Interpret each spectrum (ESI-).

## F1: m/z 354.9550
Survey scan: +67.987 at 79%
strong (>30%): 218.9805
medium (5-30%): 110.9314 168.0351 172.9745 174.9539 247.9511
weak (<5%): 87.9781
Reads as inorganic or metal-containing ion. RT = 155 s Collision energy 25.

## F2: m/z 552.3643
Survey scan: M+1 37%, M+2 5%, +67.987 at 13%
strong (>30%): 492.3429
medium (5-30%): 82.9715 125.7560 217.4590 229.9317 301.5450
The ion is C27H55NO8P-. RT = 151 s Collision energy 25.
Peak formulas, by exact mass: 492.3429 C25H51NO6P- loss of C2H4O2

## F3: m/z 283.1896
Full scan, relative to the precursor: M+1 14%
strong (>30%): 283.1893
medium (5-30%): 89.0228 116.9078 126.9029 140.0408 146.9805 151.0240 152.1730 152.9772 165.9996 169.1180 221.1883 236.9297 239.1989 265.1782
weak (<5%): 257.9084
Ion formula probably C16H27O4-. The call may need more than this one scan. RT = 170 s Collision energy 25.

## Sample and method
Sample origin: Mus musculus
Mass spectrometer: Thermo Q Exactive Plus Orbitrap
Method: negative mode, reversed phase C18
Material: liver
Genotype: wild type
Treatment: normal diet
Time: 16 weeks
This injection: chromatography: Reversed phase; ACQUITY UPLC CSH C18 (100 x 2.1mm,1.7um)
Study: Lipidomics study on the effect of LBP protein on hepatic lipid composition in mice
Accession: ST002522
